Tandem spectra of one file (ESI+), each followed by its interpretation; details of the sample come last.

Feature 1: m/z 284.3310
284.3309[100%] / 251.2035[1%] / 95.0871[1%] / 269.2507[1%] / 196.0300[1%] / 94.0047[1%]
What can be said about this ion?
Ion formula probably C19H42N+. Retention 386 s.

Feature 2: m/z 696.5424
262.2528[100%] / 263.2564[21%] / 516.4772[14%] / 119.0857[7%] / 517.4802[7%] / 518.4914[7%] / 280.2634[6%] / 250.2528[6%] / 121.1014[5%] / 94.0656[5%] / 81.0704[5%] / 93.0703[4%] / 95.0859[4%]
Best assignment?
Tentatively the lipid HexCer 34:3;O2 (C40H73NO8, [M+H]+). Retention 382 s.
Peaks:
- 516.4772 C34H62NO2+ (C6H12O6 lost)
- 280.2634 C18H34NO+
- 262.2528 C18H32N+
- 250.2528 C17H32N+
- 121.1014 C9H13+
- 119.0857 C9H11+
- 95.0859 C7H11+
- 94.0656 C6H8N+
- 93.0703 C7H9+
- 81.0704 C6H9+

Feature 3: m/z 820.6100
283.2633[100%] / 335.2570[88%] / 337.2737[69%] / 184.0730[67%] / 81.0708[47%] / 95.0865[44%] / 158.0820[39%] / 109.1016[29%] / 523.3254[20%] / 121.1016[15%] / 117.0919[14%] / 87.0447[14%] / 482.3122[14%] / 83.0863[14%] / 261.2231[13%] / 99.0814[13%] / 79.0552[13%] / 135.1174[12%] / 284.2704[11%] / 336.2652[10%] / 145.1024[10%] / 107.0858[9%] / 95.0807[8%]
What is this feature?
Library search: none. No confident formula. By mass alone: 158.0820 C7H12NO3+, 135.1174 C10H15+, 121.1016 C9H13+, 117.0919 C6H13O2+, 109.1016 C8H13+, 107.0858 C8H11+, 87.0447 C4H7O2+, 83.0863 C6H11+. Retention 389 s.

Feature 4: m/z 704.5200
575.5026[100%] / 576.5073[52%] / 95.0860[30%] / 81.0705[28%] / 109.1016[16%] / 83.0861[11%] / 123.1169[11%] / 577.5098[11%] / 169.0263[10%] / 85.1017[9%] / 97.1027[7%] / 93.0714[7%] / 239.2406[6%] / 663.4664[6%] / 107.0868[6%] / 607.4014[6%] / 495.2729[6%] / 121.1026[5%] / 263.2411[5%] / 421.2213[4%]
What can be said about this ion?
Tentatively CCCCC=CCC=CCCCCCCCC(=O)OC(COC(=O)CCCCCCCCCCCCCCCC)COP(=O)(O)OC or a related isomer (C38H71O8P, [M+NH4]+). Retention 383 s.
Ranked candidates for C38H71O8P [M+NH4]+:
- CCCCCC=CCC=CCCCCCCCC(=O)OC(COC(=O)CCCCCCCCCCCCCCC)COP(=O)(O)OC 0.30
- CCCCC=CCC=CCCCCCCCC(=O)OC(COC(=O)CCCCCCCCCCCCCCCC)COP(=O)(O)OC 0.04
- not listed 0.66
Peaks:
- 575.5026 C37H67O4+ (CH8NO4P lost)
- 169.0263 C4H10O5P+
- 123.1169 C9H15+
- 109.1016 C8H13+
- 95.0860 C7H11+
- 85.1017 C6H13+
- 83.0861 C6H11+
- 81.0705 C6H9+

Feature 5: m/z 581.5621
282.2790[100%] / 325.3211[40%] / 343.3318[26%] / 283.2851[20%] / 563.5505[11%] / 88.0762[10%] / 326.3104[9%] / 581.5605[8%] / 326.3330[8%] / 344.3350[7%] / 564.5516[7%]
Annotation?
Tentatively CCCCCCCCCCCCCCCC(=O)NCCN(CCO)C(=O)CCCCCCCCCCCCCCC or a related isomer (C36H72N2O3, [M+H]+). Class: Fatty Acyls. Retention 385 s.
Ranked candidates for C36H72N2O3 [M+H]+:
- CCCCCCCCCCCCCCCC(=O)NCCN(CCO)C(=O)CCCCCCCCCCCCCCC 0.58
- not listed 0.42
Peaks:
- 581.5605 precursor
- 563.5505 C36H71N2O2+ (H2O lost)
- 343.3318 C20H43N2O2+
- 325.3211 C20H41N2O+
- 282.2790 C18H36NO+
- 88.0762 C4H10NO+

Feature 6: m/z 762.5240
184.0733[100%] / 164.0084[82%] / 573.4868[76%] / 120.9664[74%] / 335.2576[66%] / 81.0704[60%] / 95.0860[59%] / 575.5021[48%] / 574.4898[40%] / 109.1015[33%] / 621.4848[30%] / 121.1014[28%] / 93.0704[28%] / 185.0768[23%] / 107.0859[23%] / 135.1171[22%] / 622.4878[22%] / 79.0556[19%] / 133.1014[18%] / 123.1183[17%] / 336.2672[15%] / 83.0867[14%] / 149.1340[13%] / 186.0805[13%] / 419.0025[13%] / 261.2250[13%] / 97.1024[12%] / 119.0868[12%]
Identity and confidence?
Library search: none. No confident formula. By mass alone: 135.1171 C10H15+, 133.1014 C10H13+, 121.1014 C9H13+, 109.1015 C8H13+, 107.0859 C8H11+, 95.0860 C7H11+, 93.0704 C7H9+, 81.0704 C6H9+. Retention 382 s.

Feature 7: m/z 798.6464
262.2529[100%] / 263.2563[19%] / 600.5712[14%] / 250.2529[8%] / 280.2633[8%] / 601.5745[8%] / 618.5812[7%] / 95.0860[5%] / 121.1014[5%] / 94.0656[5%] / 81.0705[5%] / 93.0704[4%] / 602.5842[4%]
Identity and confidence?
Tentatively the lipid HexCer 40:2;O3 (C46H87NO9, [M+H]+). Retention 384 s.
Peaks:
- 618.5812 C40H76NO3+ (C6H12O6 lost)
- 601.5745 C44H73+ (C2H15NO9 lost)
- 600.5712 C40H74NO2+ (C6H14O7 lost)
- 280.2633 C18H34NO+
- 262.2529 C18H32N+
- 250.2529 C17H32N+
- 121.1014 C9H13+
- 95.0860 C7H11+
- 94.0656 C6H8N+
- 93.0704 C7H9+
- 81.0705 C6H9+

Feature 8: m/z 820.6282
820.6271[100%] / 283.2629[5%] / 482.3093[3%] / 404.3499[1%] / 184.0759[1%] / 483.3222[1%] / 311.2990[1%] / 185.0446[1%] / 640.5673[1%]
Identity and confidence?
Probably HexCer 40:2;O3, C46H87NO9, as [M+Na]+. This ion alone may not settle the call. Retention 384 s.
Peaks:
- 820.6271 precursor
- 640.5673 C40H75NNaO3+ (C6H12O6 lost)
- 483.3222 C26H45NO7+•
- 482.3093 C24H45NNaO7+
- 404.3499 C24H47NNaO2+
- 283.2629 C18H35O2+
- 185.0446 C8H9O5+
- 184.0759 C12H10NO+

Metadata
Organism or sample type: Zea mays
Instrument: Q-Exactive
Sample: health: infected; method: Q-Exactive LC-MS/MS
Project: 3D-Maize I
